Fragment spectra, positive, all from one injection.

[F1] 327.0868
58.0657 <656> C3H8N+;
70.0656 <346>;
73.0110 <10000> C3H5S+;
86.0966 <316>;
99.0264 <543> C5H7S+;
106.9982 <330>;
112.0393 <657> C5H6NO2+;
116.0167 <313>;
116.0529 <2424> C5H10NS+;
116.0705 <1017> C5H10NO2+;
149.0455 <3774> C6H13S2+;
162.0221 <528> C5H8NO3S+;
179.0488 <445> C5H11N2O3S+;
202.0535 <1593> C8H12NO3S+;
219.0802 <2834> C8H15N2O3S+
Which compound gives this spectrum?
C11H23N2O3S3+; most likely C11H22N2O3S3 as [M+H]+. No structure assigned. Eluted at 6.7 min.
Possible structures for C11H22N2O3S3 [M+H]+ (probability): CCCSSC(CC)SCC(N)C(=O)NCC(=O)O (in silico): 16%; something else: 84%

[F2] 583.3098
68.0499 <583> C4H6N+;
70.0655 <1040> C4H8N+;
86.0602 <7402> C4H8NO+;
86.0966 <3079> C5H12N+;
143.0816 <2228> C6H11N2O2+;
171.0766 <3643> C7H11N2O3+;
189.0870 <353>;
189.1235 <803> C8H17N2O3+;
302.1714 <10000> C13H24N3O5+
Annotation?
Ion formula probably C26H43N6O9+. Eluted at 6.8 min.

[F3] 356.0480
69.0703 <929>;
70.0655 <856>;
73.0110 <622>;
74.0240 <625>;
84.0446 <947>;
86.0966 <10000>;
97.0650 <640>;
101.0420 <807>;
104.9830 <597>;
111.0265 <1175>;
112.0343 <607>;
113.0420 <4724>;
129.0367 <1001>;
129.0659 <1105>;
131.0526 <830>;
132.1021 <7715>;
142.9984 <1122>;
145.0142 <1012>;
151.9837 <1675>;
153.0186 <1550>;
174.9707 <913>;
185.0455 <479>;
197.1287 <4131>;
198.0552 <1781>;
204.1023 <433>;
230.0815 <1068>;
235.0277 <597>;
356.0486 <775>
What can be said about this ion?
Small ions: 132.1021 C6H14NO2+, 129.0659 C5H9N2O2+, 97.0650 C6H9O+, 86.0966 C5H12N+, 84.0446 C4H6NO+, 74.0240 C2H4NO2+, 70.0655 C4H8N+, 69.0703 C5H9+. Possible markers: 86.0966 (leucine or isoleucine immonium). Eluted at 6.8 min.

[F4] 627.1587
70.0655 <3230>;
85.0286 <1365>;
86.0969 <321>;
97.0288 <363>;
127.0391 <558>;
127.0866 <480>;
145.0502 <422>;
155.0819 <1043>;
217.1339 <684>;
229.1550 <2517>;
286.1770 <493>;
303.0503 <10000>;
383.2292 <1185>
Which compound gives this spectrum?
Small ions: 155.0819 C7H11N2O2+, 127.0391 C6H7O3+, 85.0286 C4H5O2+, 70.0655 C4H8N+. Possible markers: 70.0655 (proline immonium). Eluted at 6.9 min.

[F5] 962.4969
70.0655 <10000> C4H8N+;
72.0813 <1052> C4H10N+;
77.0706 <363>;
120.0811 <1758> C8H10N+;
143.0824 <403> C6H11N2O2+;
168.9592 <350>;
171.1132 <413> C8H15N2O2+;
199.1077 <2218> C9H15N2O3+;
217.1342 <3354> C13H17N2O+;
219.1500 <550> C13H19N2O+;
223.1083 <526> C11H15N2O3+;
227.1028 <6660> C10H15N2O4+;
245.1293 <667> C14H17N2O2+;
293.1071 <414> C21H13N2+;
303.0515 <540>;
324.9663 <406>;
326.1714 <1764> C15H24N3O5+;
341.3517 <386>;
351.0916 <398>;
435.1742 <429>;
548.2717 <430>;
590.1345 <368>;
688.4530 <378>;
702.8602 <433>;
724.9509 <406>;
777.9312 <430>
Identity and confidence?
C48H68N9O12+; most likely C48H67N9O12 as [M+H]+. No structure assigned. Eluted at 7.0 min.
Possible structures for C48H67N9O12 [M+H]+ (probability): CC(NC(=O)C(N)C(C)C)C(=O)N1CCCC1C(=O)NC(Cc1ccccc1)C(=O)N1CCCC1C(=O)NC(CCC(=O)O)C(=O)NC(C(=O)NC(Cc1ccccc1)C(=O)NCC(=O)O)C(C)C (in silico): 10%; something else: 90%

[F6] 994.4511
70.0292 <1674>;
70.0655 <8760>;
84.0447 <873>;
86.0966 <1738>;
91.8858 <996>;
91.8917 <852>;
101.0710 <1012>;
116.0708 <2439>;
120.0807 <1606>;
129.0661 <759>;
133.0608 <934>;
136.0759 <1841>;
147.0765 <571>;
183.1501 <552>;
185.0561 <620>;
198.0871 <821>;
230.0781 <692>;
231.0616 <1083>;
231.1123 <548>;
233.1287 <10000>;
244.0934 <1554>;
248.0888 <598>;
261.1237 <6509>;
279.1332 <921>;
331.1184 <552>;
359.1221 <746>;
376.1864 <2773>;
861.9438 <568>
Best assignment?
Small ions: 147.0765 C5H11N2O3+, 136.0759 C8H10NO+, 129.0661 C5H9N2O2+, 120.0807 C8H10N+, 116.0708 C5H10NO2+, 101.0710 C4H9N2O+, 86.0966 C5H12N+, 84.0447 C4H6NO+, 70.0655 C4H8N+, 70.0292 C3H4NO+. Possible markers: 136.0759 (tyrosine immonium), 120.0807 (phenylalanine immonium), 86.0966 (leucine or isoleucine immonium). Eluted at 7.0 min.

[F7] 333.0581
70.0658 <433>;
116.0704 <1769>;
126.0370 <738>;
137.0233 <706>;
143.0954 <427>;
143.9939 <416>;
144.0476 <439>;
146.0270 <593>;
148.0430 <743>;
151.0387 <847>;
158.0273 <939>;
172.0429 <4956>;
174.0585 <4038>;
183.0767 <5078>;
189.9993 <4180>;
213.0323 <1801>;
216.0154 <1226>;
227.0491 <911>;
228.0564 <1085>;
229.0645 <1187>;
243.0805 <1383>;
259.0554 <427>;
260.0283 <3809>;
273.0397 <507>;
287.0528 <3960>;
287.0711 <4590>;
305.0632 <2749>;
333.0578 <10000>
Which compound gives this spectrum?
Precursor loses CO to 305.0632, CH2O2 to 287.0528. Small ions: 151.0387 C8H7O3+, 116.0704 C5H10NO2+. Eluted at 7.2 min.

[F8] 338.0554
90.0552 <911> C3H8NO2+;
107.9937 <1355> C2H6NS2+;
113.0421 <10000> C6H9S+;
114.0494 <582>;
136.9725 <502> C3H5O2S2+;
145.0142 <1747> C6H9S2+;
153.9993 <1774> C3H8NO2S2+;
160.0606 <1947> C6H10NO4+;
180.0149 <1505> C5H10NO2S2+;
192.0325 <1741> C6H10NO4S+;
208.0097 <471> C6H10NO3S2+;
226.0204 <1417> C6H12NO4S2+
Best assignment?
Ion formula probably C12H20NO4S3+. Eluted at 7.2 min.

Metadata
Source given for the study: 818|Bacteroides thetaiotaomicron
Instrument: Q Exactive
Run details: medium: PSB; extract: C18 SPE, methanol-water (1:1); treatment: Onions extract; method: C18 reverse phase, positive mode, Q Exactive; time: 72 h
Data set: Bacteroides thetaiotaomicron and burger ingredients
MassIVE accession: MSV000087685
